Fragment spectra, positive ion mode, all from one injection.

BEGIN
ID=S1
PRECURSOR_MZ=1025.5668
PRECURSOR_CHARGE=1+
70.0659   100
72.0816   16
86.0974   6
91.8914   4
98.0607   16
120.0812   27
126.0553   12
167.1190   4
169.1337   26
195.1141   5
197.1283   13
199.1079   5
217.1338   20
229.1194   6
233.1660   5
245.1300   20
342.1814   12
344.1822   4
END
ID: Tentative composition C50H77N10O13+. Observed at 6.0 min.
Fragment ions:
70.0659 C4H8N+
72.0816 C4H10N+
86.0974 C5H12N+
98.0607 C5H8NO+
120.0812 C8H10N+
126.0553 C6H8NO2+
167.1190 C9H15N2O+
169.1337 C9H17N2O+
195.1141 C10H15N2O2+
197.1283 C10H17N2O2+
199.1079 C9H15N2O3+
217.1338 C13H17N2O+
233.1660 C14H21N2O+
245.1300 C14H17N2O2+
342.1814 C19H24N3O3+
344.1822 C15H26N3O6+

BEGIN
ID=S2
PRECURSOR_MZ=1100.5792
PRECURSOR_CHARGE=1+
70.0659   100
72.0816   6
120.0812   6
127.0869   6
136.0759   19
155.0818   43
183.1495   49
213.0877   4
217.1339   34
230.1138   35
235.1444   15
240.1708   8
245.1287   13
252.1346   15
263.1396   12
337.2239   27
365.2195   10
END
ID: [M+H]+ of C55H77N11O13; a weak lead is CCC(C)C(NC(=O)C1CCCN1C(=O)CNC(=O)C1CCCN1C(=O)C(Cc1ccccc1)NC(=O)C1CCCN1C(=O)C(Cc1ccc(O)cc1)NC(=O)C(N)C(C)C)C(=O)N1CCCC1C(=O)NC(CC(N)=O)C(=O)O or something close to it. Observed at 5.9 min.
Fragment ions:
70.0659 C4H8N+
72.0816 C4H10N+
120.0812 C8H10N+
127.0869 C6H11N2O+
136.0759 C8H10NO+
155.0818 C7H11N2O2+
183.1495 C10H19N2O+
213.0877 C9H13N2O4+
217.1339 C13H17N2O+
230.1138 C9H16N3O4+
235.1444 C13H19N2O2+
240.1708 C12H22N3O2+
245.1287 C14H17N2O2+
252.1346 C12H18N3O3+
263.1396 C14H19N2O3+
Chance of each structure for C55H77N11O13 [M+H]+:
CCC(C)C(NC(=O)C1CCCN1C(=O)CNC(=O)C1CCCN1C(=O)C(Cc1ccccc1)NC(=O)C1CCCN1C(=O)C(Cc1ccc(O)cc1)NC(=O)C(N)C(C)C)C(=O)N1CCCC1C(=O)NC(CC(N)=O)C(=O)O 56%
none of these 44%

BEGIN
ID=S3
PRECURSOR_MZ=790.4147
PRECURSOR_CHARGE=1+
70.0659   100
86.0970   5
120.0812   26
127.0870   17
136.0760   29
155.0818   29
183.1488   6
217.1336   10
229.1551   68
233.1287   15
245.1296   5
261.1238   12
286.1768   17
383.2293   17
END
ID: [M+H]+ of C41H55N7O9; a weak lead is CCC(C)C(NC(=O)C1CCCN1C(=O)CNC(=O)C1CCCN1C(=O)C(Cc1ccccc1)NC(=O)C1CCCN1C(=O)C(N)Cc1ccc(O)cc1)C(=O)O or something close to it. Observed at 6.0 min.
Fragment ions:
70.0659 C4H8N+
86.0970 C5H12N+
120.0812 C8H10N+
127.0870 C6H11N2O+
136.0760 C8H10NO+
155.0818 C7H11N2O2+
183.1488 C10H19N2O+
217.1336 C13H17N2O+
229.1551 C11H21N2O3+
233.1287 C13H17N2O2+
245.1296 C14H17N2O2+
261.1238 C14H17N2O3+
286.1768 C13H24N3O4+
Chance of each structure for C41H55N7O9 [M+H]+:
CCC(C)C(NC(=O)C1CCCN1C(=O)CNC(=O)C1CCCN1C(=O)C(Cc1ccccc1)NC(=O)C1CCCN1C(=O)C(N)Cc1ccc(O)cc1)C(=O)O 70%
CC(C)CC(NC(=O)C1CCCN1C(=O)CNC(=O)C1CCCN1C(=O)C(Cc1ccccc1)NC(=O)C1CCCN1C(=O)C(N)Cc1ccc(O)cc1)C(=O)O (in silico) 3%
none of these 27%

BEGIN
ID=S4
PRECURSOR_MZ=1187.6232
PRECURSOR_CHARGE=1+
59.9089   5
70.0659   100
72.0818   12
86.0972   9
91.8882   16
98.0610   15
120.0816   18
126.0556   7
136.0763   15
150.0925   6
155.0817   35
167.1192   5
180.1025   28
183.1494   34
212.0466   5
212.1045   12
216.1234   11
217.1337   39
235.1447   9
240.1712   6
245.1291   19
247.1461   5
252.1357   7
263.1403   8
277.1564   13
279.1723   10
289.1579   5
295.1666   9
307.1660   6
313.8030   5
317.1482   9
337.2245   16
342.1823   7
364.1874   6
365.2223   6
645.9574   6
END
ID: By mass alone: 155.0817 C7H11N2O2+, 136.0763 C8H10NO+, 126.0556 C6H8NO2+, 120.0816 C8H10N+, 86.0972 C5H12N+, 70.0659 C4H8N+. Observed at 5.9 min.

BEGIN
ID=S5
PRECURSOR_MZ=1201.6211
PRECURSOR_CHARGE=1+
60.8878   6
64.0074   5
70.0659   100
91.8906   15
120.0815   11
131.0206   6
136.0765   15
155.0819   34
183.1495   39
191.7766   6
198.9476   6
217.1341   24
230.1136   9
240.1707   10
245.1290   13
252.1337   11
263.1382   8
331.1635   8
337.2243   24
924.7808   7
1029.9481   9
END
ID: [M+H]+ of C59H84N12O15; a weak lead is CCC(C)C(NC(=O)C1CCCN1C(=O)CNC(=O)C1CCCN1C(=O)C(Cc1ccccc1)NC(=O)C1CCCN1C(=O)C(N)Cc1ccc(O)cc1)C(=O)N1CCCC1C(=O)NC(CC(N)=O)C(=O)NC(CO)C(=O)NC(CC(C)C)C(=O)O or something close to it. Observed at 6.0 min.
Fragment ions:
70.0659 C4H8N+
120.0815 C8H10N+
136.0765 C8H10NO+
155.0819 C7H11N2O2+
183.1495 C10H19N2O+
217.1341 C13H17N2O+
230.1136 C9H16N3O4+
240.1707 C12H22N3O2+
245.1290 C14H17N2O2+
252.1337 C10H16N6O2+•
331.1635 C14H19N8O2+
337.2243 C17H29N4O3+

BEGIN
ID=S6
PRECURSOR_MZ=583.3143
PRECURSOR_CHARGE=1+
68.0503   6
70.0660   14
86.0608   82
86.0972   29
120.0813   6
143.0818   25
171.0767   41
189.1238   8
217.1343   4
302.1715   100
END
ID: By mass alone: 171.0767 C7H11N2O3+, 143.0818 C6H11N2O2+, 120.0813 C8H10N+, 86.0972 C5H12N+, 86.0608 C4H8NO+. Observed at 5.9 min.

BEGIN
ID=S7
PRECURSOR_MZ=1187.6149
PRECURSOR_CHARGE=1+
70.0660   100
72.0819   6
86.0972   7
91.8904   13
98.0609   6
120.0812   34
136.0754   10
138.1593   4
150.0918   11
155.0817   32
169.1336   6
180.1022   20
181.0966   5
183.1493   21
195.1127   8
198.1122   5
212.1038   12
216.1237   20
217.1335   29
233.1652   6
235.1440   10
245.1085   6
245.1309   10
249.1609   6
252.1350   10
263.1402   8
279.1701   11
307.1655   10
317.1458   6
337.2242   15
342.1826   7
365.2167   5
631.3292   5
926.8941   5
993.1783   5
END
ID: By mass alone: 155.0817 C7H11N2O2+, 150.0918 C9H12NO+, 120.0812 C8H10N+, 98.0609 C5H8NO+, 86.0972 C5H12N+. Observed at 5.9 min.

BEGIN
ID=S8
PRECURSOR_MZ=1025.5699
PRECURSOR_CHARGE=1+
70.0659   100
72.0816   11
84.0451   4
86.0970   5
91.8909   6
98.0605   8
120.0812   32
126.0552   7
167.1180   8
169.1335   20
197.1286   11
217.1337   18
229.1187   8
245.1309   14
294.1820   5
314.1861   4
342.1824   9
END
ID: Likely formula C50H76N10O13 ([M+H]+, ion C50H77N10O13+). Observed at 6.1 min.
Fragment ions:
70.0659 C4H8N+
72.0816 C4H10N+
84.0451 C4H6NO+
86.0970 C5H12N+
98.0605 C5H8NO+
120.0812 C8H10N+
126.0552 C6H8NO2+
167.1180 C9H15N2O+
169.1335 C9H17N2O+
197.1286 C10H17N2O2+
217.1337 C13H17N2O+
229.1187 C10H17N2O4+
294.1820 C15H24N3O3+
314.1861 C18H24N3O2+
342.1824 C19H24N3O3+

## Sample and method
Organism or sample type: Bacteroides thetaiotaomicron
Mass spectrometer: Q Exactive
Method: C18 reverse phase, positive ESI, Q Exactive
Extract: methanol-water 1:1
Treatment: chemical mixture added
Time: 6 h
Strain: VPI-5482
Title: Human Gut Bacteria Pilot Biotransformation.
Tags: biotransformation, hamburger
